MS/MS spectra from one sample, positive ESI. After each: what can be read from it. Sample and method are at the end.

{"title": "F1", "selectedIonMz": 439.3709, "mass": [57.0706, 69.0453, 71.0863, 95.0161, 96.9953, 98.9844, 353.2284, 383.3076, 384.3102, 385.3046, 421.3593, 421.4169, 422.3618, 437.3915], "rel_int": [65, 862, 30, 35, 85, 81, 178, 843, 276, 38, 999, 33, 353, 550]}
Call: By mass alone: 69.0453 C3H5N2+, 57.0706 C4H9+. No formula scored well. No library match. RT = 14.2 min

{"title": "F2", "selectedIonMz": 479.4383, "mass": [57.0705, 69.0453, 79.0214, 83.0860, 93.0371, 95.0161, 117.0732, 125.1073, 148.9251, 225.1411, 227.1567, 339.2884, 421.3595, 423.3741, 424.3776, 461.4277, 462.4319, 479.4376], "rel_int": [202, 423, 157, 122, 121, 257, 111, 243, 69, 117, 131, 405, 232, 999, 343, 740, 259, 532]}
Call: By mass alone: 125.1073 C7H13N2+, 83.0860 C6H11+, 69.0453 C3H5N2+, 57.0705 C4H9+. No formula scored well. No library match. RT = 14.3 min

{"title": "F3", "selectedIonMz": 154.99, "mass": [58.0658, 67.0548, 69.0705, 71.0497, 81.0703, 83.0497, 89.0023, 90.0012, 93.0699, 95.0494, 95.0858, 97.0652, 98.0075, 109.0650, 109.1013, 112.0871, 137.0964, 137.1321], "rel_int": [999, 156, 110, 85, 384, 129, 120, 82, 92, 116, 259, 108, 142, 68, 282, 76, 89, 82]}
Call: No formula scored well. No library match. RT = 14.3 min

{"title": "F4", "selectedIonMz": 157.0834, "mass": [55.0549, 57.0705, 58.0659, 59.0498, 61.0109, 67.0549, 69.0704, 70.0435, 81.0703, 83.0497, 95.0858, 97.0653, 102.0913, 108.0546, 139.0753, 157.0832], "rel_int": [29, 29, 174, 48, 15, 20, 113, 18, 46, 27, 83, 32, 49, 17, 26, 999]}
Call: By mass alone: 83.0497 C5H7O+, 59.0498 C3H7O+, 57.0705 C4H9+. No formula scored well. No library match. RT = 14.3 min

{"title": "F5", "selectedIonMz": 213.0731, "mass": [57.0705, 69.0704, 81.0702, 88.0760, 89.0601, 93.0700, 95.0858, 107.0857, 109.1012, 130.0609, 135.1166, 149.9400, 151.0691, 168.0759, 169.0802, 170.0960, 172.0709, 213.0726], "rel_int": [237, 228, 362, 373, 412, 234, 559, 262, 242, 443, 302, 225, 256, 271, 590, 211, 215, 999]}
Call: By mass alone: 89.0601 C4H9O2+, 81.0702 C6H9+, 69.0704 C5H9+, 57.0705 C4H9+. Commonly read as 89.0601 (polyethylene glycol unit), though other structures fit. No formula scored well. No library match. RT = 14.3 min

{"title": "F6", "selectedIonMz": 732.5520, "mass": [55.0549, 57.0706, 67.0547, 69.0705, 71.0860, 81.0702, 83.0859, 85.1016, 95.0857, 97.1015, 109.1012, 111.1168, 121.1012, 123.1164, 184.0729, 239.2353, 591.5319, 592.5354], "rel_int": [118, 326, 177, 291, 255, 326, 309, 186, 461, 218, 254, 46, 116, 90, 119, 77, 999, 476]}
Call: By mass alone: 121.1012 C9H13+, 109.1012 C8H13+, 97.1015 C7H13+, 95.0857 C7H11+, 85.1016 C6H13+, 83.0859 C6H11+, 81.0702 C6H9+, 71.0860 C5H11+, 69.0705 C5H9+, 67.0547 C5H7+, 57.0706 C4H9+, 55.0549 C4H7+. No formula scored well. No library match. RT = 14.3 min

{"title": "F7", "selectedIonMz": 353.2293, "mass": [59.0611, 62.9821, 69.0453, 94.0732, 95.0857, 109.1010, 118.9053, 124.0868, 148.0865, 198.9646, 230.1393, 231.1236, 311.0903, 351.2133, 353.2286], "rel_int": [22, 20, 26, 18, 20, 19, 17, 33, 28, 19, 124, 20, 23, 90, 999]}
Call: By mass alone: 124.0868 C6H10N3+, 109.1010 C8H13+, 95.0857 C7H11+, 69.0453 C3H5N2+, 59.0611 C2H7N2+. No formula scored well. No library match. RT = 14.4 min

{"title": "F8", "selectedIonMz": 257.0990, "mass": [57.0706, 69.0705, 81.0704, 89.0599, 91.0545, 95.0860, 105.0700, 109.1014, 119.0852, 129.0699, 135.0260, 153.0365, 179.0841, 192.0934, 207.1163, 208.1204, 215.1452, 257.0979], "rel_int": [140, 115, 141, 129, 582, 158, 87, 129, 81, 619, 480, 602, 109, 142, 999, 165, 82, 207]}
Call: By mass alone: 129.0699 C10H9+, 119.0852 C9H11+, 105.0700 C8H9+, 95.0860 C7H11+, 91.0545 C7H7+, 89.0599 C4H9O2+, 81.0704 C6H9+, 69.0705 C5H9+, 57.0706 C4H9+. Commonly read as 91.0545 (benzyl or tropylium), though other structures fit. No formula scored well. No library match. RT = 14.4 min

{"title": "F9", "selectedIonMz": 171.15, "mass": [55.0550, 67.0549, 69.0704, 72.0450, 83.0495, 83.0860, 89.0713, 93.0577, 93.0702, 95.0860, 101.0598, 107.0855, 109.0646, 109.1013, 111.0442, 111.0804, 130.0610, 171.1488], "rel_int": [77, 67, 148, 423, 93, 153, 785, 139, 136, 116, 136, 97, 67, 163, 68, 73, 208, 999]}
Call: By mass alone: 111.0804 C7H11O+, 109.1013 C8H13+, 95.0860 C7H11+, 89.0713 C3H9N2O+, 83.0860 C6H11+, 83.0495 C5H7O+, 72.0450 C3H6NO+, 69.0704 C5H9+, 67.0549 C5H7+, 55.0550 C4H7+. No formula scored well. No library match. RT = 14.4 min

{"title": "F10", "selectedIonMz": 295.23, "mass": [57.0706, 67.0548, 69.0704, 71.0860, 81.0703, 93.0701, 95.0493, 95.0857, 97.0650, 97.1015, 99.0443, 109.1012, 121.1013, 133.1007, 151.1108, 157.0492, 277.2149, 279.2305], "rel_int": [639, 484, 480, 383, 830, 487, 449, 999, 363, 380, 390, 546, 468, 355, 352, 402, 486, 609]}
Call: By mass alone: 95.0857 C7H11+, 95.0493 C6H7O+, 93.0701 C7H9+, 81.0703 C6H9+, 71.0860 C5H11+, 69.0704 C5H9+, 67.0548 C5H7+, 57.0706 C4H9+. No formula scored well. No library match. RT = 14.4 min

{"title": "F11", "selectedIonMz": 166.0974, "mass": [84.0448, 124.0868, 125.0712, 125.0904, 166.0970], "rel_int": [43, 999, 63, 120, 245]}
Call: By mass alone: 125.0712 C6H9N2O+, 124.0868 C6H10N3+. No formula scored well. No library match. RT = 14.4 min

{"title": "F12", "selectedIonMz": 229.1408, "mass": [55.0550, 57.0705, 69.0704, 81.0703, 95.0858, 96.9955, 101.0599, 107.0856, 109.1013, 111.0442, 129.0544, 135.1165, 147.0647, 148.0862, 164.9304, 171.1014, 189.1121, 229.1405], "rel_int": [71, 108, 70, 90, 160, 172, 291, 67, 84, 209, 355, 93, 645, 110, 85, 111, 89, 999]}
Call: By mass alone: 57.0705 C4H9+. No formula scored well. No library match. RT = 14.5 min

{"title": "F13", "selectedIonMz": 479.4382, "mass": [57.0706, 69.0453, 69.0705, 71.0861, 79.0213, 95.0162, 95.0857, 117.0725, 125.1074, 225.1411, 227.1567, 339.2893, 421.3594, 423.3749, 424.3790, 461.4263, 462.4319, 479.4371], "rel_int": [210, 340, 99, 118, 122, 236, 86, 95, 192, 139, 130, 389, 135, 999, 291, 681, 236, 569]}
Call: By mass alone: 125.1074 C7H13N2+, 95.0857 C7H11+, 71.0861 C5H11+, 69.0705 C5H9+, 69.0453 C3H5N2+, 57.0706 C4H9+. No formula scored well. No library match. RT = 14.5 min

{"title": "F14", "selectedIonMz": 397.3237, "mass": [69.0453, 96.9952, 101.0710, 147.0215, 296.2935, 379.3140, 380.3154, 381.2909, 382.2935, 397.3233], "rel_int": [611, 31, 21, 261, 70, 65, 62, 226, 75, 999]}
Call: By mass alone: 69.0453 C3H5N2+. No formula scored well. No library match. RT = 14.5 min

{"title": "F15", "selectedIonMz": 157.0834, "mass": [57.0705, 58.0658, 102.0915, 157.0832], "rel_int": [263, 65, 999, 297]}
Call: By mass alone: 57.0705 C4H9+. No formula scored well. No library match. RT = 14.5 min

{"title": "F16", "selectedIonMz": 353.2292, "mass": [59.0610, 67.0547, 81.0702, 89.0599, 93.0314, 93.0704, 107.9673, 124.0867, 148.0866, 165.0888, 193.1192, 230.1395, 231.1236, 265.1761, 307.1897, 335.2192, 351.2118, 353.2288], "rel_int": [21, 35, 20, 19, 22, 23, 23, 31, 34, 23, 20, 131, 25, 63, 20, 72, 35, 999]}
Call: By mass alone: 124.0867 C6H10N3+, 93.0704 C7H9+, 89.0599 C4H9O2+, 81.0702 C6H9+, 67.0547 C5H7+, 59.0610 C2H7N2+. No formula scored well. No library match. RT = 14.6 min

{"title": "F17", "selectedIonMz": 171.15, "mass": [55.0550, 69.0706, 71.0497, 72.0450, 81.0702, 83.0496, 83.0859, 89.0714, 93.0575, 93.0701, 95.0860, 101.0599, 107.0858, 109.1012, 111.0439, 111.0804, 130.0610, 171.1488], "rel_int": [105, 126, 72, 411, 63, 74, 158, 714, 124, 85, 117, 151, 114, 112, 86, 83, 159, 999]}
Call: By mass alone: 111.0804 C7H11O+, 109.1012 C8H13+, 95.0860 C7H11+, 89.0714 C3H9N2O+, 83.0859 C6H11+, 83.0496 C5H7O+, 81.0702 C6H9+, 72.0450 C3H6NO+, 71.0497 C4H7O+, 69.0706 C5H9+, 55.0550 C4H7+. No formula scored well. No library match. RT = 14.6 min

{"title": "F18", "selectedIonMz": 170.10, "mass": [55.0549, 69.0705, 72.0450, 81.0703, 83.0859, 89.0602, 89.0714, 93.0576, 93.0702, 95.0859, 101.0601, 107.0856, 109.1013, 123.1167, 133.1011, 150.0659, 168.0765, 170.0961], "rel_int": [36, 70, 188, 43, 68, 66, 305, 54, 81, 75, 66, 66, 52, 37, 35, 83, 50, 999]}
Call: By mass alone: 123.1167 C9H15+, 109.1013 C8H13+, 107.0856 C8H11+, 95.0859 C7H11+, 93.0702 C7H9+, 89.0714 C3H9N2O+, 83.0859 C6H11+, 81.0703 C6H9+, 69.0705 C5H9+, 55.0549 C4H7+. No formula scored well. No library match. RT = 14.6 min

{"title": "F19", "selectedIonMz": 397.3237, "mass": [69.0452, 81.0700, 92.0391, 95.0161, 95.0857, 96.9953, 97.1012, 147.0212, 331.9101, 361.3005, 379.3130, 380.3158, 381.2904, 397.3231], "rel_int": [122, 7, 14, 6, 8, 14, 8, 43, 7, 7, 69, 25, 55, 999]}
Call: By mass alone: 97.1012 C7H13+, 95.0857 C7H11+, 81.0700 C6H9+, 69.0452 C3H5N2+. No formula scored well. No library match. RT = 14.6 min

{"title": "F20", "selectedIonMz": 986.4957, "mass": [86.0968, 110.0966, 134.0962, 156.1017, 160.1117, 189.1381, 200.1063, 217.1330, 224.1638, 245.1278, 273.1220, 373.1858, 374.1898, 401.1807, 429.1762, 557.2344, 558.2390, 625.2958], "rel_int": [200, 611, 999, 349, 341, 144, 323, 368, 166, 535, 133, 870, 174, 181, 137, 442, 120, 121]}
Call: By mass alone: 134.0962 C9H12N+, 110.0966 C7H12N+, 86.0968 C5H12N+. Commonly read as 86.0968 (leucine or isoleucine immonium), though other structures fit. No formula scored well. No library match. RT = 14.6 min

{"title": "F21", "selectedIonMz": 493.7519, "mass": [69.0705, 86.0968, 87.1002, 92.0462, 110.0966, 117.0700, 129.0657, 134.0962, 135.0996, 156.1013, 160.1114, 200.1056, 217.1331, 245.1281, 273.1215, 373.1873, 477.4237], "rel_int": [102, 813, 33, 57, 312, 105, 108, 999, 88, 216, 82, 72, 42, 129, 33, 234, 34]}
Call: By mass alone: 134.0962 C9H12N+, 129.0657 C5H9N2O2+, 117.0700 C9H9+, 110.0966 C7H12N+, 86.0968 C5H12N+, 69.0705 C5H9+. Commonly read as 86.0968 (leucine or isoleucine immonium), though other structures fit. No formula scored well. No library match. RT = 14.6 min

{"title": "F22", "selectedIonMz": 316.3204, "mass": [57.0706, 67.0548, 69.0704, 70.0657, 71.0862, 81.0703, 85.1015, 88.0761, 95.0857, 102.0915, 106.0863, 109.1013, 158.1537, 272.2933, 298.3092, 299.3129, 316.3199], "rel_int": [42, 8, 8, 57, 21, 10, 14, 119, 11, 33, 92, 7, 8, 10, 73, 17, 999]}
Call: By mass alone: 109.1013 C8H13+, 106.0863 C4H12NO2+, 102.0915 C5H12NO+, 95.0857 C7H11+, 88.0761 C4H10NO+, 85.1015 C6H13+, 81.0703 C6H9+, 71.0862 C5H11+, 70.0657 C4H8N+, 69.0704 C5H9+, 67.0548 C5H7+, 57.0706 C4H9+. Commonly read as 70.0657 (proline immonium), though other structures fit. No formula scored well. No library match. RT = 14.6 min

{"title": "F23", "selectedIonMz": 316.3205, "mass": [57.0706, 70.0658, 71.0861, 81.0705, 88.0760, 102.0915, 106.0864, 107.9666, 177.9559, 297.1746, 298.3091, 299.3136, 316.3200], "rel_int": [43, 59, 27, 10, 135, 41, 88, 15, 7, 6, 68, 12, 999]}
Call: By mass alone: 106.0864 C4H12NO2+, 102.0915 C5H12NO+, 88.0760 C4H10NO+, 81.0705 C6H9+, 71.0861 C5H11+, 70.0658 C4H8N+, 57.0706 C4H9+. Commonly read as 70.0658 (proline immonium), though other structures fit. No formula scored well. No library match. RT = 14.6 min

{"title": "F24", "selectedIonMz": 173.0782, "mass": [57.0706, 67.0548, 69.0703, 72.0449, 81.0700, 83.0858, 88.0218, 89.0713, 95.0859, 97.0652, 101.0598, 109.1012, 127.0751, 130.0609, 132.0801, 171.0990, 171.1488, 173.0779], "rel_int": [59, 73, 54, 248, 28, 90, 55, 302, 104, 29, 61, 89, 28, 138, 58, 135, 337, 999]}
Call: By mass alone: 101.0598 C5H9O2+, 57.0706 C4H9+. No formula scored well. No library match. RT = 14.6 min

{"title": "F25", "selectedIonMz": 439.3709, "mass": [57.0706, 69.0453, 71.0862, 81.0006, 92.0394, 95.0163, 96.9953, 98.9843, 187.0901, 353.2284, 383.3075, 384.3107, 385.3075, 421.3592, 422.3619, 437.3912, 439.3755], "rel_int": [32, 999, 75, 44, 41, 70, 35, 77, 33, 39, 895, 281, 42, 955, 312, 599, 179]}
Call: By mass alone: 71.0862 C5H11+, 69.0453 C3H5N2+. No formula scored well. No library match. RT = 14.6 min

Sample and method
Species: Streptomyces griseoflavus
Acquired on: Q Exactive
Preparation in this study: LC-purified hormaomycin analysed on a Q Exactive mass spectrometer.
Sample: method: Q Exactive; strain: W384; run type: standard; material: hormaomycin (LC purified)
Title: hormaomycin (Streptomyces griseoflavus W384)
Repository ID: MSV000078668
